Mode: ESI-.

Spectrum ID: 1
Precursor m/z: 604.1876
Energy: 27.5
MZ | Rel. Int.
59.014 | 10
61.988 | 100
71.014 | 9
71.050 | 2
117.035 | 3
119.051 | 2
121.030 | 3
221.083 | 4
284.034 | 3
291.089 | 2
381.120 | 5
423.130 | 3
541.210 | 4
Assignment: Low-mass fragments fit 71.014 C3H3O2-, 59.014 C2H3O2-.

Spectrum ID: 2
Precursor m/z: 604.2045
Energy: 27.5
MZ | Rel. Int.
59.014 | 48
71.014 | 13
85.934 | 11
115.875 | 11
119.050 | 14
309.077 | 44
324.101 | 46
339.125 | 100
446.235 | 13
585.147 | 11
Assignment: Tentative formulas, best first: C29H34NO13- (80% of fragment height). The first would be C29H35NO13 as [M-H]-. Assuming C29H34NO13-: assigned ions: 339.125 C20H19O5-, 309.077 C18H13O5-, 119.050 C8H7O-, 71.014 C3H3O2-, 59.014 C2H3O2-.

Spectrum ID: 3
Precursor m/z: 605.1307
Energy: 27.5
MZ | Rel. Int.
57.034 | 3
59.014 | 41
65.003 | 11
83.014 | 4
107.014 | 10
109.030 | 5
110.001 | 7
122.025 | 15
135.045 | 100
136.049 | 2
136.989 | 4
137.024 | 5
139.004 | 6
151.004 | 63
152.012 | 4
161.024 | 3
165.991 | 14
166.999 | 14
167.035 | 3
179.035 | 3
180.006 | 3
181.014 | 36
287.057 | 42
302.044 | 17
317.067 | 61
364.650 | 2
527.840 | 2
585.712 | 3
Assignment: Ion formula probably C31H25O13-. Estimated probability 0.58.
Annotated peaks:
- 59.014 C2H3O2-
- 65.003 C4HO-
- 83.014 C4H3O2-
- 109.030 C6H5O2-
- 135.045 C8H7O2-
- 137.024 C7H5O3-
- 181.014 C8H5O5-
- 287.057 C15H11O6-
- 302.044 C15H10O7-•
- 317.067 C16H13O7-

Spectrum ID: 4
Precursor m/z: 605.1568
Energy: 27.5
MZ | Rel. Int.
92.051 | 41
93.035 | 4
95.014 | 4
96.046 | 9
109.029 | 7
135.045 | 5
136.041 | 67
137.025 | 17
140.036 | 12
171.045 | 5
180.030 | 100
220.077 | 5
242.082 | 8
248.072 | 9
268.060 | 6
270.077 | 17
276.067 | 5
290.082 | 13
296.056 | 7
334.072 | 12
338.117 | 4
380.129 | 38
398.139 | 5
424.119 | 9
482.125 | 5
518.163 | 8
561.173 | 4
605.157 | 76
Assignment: C34H25N2O9-; most likely C34H26N2O9 as [M-H]-. No structure assigned. Estimated probability 0.75.
Annotated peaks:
- 92.051 C6H6N-
- 93.035 C6H5O-
- 95.014 C5H3O2-
- 96.046 C5H6NO-
- 109.029 C6H5O2-
- 135.045 C8H7O2-
- 136.041 C7H6NO2-
- 137.025 C7H5O3-
- 140.036 C6H6NO3-
- 171.045 C11H7O2-
- 180.030 C8H6NO4-
- 220.077 C15H10NO-
- 242.082 C14H12NO3-
- 248.072 C16H10NO2-
- 270.077 C15H12NO4-
- 276.067 C17H10NO3-
- 290.082 C18H12NO3-
- 296.056 C16H10NO5-
- 334.072 C19H12NO5-
- 380.129 C25H18NO3-
- 398.139 C25H20NO4-
- 424.119 C26H18NO5-
- 482.125 C28H20NO7-
- 518.163 C32H24NO6-
- 605.157 precursor

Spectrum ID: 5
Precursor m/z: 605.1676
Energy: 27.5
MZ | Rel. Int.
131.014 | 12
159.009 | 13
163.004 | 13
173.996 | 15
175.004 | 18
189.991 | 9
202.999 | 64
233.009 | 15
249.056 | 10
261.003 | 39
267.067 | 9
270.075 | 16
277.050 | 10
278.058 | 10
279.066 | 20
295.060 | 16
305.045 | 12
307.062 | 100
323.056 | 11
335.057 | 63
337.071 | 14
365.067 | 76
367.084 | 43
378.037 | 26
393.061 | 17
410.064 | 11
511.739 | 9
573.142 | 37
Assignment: Ion formula probably C32H29O12-. Estimated probability 0.74.
Annotated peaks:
- 249.056 C16H9O3-
- 267.067 C16H11O4-
- 270.075 C12H14O7-•
- 279.066 C17H11O4-
- 307.062 C18H11O5-
- 323.056 C18H11O6-
- 335.057 C19H11O6-
- 365.067 C20H13O7-
- 410.064 C21H14O9-•
- 573.142 C31H25O11-

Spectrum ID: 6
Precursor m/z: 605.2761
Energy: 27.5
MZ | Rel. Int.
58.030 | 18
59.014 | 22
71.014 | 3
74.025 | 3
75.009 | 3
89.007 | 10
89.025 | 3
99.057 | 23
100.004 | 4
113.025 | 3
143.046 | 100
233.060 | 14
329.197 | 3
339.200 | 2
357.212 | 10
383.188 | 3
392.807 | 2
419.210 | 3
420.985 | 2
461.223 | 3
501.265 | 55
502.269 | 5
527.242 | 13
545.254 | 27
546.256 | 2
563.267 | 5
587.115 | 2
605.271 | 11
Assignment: Low-mass fragments fit 143.046 C5H7N2O3-, 99.057 C4H7N2O-, 59.014 C2H3O2-, 58.030 C2H4NO-.

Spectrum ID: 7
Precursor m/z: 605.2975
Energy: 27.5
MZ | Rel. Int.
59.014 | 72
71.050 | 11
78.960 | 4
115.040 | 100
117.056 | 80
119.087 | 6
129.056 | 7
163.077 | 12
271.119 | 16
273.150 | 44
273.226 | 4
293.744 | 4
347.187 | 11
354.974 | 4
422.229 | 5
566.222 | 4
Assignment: Ion formula probably C32H45O11-. Estimated probability 0.81.
Annotated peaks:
- 59.014 C2H3O2-
- 71.050 C4H7O-
- 115.040 C5H7O3-
- 117.056 C5H9O3-
- 119.087 C9H11-
- 129.056 C6H9O3-
- 163.077 C10H11O2-
- 271.119 C13H19O6-
- 273.150 C17H21O3-
- 347.187 C20H27O5-

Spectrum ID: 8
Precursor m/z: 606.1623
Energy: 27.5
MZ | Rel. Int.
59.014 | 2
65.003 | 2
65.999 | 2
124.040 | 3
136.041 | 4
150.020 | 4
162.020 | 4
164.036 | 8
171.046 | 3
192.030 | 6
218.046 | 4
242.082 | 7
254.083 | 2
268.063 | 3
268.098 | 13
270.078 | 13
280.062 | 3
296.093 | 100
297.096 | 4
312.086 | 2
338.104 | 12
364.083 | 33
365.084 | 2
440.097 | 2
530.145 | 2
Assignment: Tentative formulas, best first: C31H28NO12- (94% of fragment height). The first would be C31H29NO12 as [M-H]-. Assuming C31H28NO12-: assigned ions: 364.083 C20H14NO6-, 338.104 C19H16NO5-, 296.093 C17H14NO4-, 270.078 C15H12NO4-, 268.098 C16H14NO3-, 242.082 C14H12NO3-, 192.030 C9H6NO4-, 164.036 C8H6NO3-, 150.020 C7H4NO3-.

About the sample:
Source given for the study: Scutellaria barbata
MS platform: Q Exactive
Study: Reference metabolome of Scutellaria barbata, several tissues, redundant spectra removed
